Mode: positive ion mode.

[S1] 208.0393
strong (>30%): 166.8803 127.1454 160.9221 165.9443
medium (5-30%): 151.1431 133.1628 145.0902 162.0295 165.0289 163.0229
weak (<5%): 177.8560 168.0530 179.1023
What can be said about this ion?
Reads as inorganic or metal-containing ion. This scan alone may not settle the call. Estimated probability 0.78. Retention 13.4 min.

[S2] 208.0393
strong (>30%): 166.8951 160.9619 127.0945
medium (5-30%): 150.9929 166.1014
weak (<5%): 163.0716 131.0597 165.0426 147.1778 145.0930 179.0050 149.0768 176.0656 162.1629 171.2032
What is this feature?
Reads as inorganic or metal-containing ion. This scan alone may not settle the call. Estimated probability 0.78. Retention 13.4 min.

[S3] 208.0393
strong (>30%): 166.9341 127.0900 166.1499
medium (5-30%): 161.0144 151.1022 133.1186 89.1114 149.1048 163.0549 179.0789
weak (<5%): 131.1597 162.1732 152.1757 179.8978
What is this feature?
Reads as inorganic or metal-containing ion. This scan alone may not settle the call. Estimated probability 0.77. Retention 13.4 min.

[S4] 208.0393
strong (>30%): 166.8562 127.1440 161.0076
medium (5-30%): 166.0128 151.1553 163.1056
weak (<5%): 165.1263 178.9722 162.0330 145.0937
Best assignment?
Reads as inorganic or metal-containing ion. This scan alone may not settle the call. Estimated probability 0.78. Retention 13.4 min.

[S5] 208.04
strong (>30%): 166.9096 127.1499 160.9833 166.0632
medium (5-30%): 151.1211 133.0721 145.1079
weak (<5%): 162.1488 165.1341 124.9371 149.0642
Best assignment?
Reads as inorganic or metal-containing ion. This scan alone may not settle the call. Estimated probability 0.74. Retention 13.5 min.

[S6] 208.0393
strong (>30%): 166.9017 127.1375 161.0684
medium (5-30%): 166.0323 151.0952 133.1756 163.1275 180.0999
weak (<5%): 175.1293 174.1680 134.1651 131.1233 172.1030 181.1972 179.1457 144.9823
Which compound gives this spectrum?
Reads as inorganic or metal-containing ion. This scan alone may not settle the call. Estimated probability 0.78. Retention 13.5 min.

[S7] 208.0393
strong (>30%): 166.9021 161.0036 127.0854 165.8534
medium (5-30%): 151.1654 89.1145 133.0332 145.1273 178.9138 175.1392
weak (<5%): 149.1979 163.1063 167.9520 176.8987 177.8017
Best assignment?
Reads as inorganic or metal-containing ion. This scan alone may not settle the call. Estimated probability 0.78. Retention 13.5 min.

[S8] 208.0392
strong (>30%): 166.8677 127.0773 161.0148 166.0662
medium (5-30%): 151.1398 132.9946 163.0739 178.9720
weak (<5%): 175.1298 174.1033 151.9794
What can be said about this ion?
Reads as inorganic or metal-containing ion. This scan alone may not settle the call. Estimated probability 0.78. Retention 13.5 min.

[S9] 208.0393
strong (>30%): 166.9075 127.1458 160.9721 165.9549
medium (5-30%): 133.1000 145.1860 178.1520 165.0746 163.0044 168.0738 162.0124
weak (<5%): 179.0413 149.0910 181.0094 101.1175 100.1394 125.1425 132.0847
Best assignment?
Reads as inorganic or metal-containing ion. This scan alone may not settle the call. Estimated probability 0.78. Retention 13.5 min.

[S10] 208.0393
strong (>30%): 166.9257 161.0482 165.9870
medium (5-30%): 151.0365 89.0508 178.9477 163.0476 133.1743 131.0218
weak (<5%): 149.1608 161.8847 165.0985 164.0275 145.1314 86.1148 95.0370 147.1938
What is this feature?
Reads as inorganic or metal-containing ion. This scan alone may not settle the call. Estimated probability 0.77. Retention 13.6 min.

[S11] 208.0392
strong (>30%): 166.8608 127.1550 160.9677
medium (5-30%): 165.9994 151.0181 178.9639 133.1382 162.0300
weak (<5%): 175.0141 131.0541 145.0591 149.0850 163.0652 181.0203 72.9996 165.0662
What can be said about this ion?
Reads as inorganic or metal-containing ion. This scan alone may not settle the call. Estimated probability 0.78. Retention 13.6 min.

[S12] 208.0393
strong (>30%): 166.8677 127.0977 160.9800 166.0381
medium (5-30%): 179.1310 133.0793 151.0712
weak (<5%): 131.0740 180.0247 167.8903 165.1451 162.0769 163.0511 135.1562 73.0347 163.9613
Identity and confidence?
Reads as inorganic or metal-containing ion. This scan alone may not settle the call. Estimated probability 0.78. Retention 13.6 min.

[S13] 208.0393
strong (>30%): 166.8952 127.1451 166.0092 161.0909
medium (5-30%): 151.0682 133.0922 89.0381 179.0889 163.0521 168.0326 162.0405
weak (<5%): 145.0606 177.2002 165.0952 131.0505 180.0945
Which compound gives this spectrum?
Reads as inorganic or metal-containing ion. This scan alone may not settle the call. Estimated probability 0.78. Retention 13.6 min.

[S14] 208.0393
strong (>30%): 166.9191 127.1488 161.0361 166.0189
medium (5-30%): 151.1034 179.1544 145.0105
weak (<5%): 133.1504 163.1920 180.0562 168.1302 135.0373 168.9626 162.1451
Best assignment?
Reads as inorganic or metal-containing ion. This scan alone may not settle the call. Estimated probability 0.78. Retention 13.6 min.

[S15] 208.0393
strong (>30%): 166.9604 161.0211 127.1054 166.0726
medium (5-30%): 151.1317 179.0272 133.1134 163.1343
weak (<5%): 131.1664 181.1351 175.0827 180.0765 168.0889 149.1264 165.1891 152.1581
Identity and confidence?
Reads as inorganic or metal-containing ion. This scan alone may not settle the call. Estimated probability 0.78. Retention 13.7 min.

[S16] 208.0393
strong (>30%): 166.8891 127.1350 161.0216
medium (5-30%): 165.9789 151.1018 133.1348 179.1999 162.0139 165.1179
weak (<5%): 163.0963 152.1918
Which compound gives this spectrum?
Reads as inorganic or metal-containing ion. This scan alone may not settle the call. Estimated probability 0.77. Retention 13.7 min.

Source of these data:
Organism or sample type: Thalassiosira pseudonana
Instrument: Thermo Scientific LTQ FT Ultra
Preparation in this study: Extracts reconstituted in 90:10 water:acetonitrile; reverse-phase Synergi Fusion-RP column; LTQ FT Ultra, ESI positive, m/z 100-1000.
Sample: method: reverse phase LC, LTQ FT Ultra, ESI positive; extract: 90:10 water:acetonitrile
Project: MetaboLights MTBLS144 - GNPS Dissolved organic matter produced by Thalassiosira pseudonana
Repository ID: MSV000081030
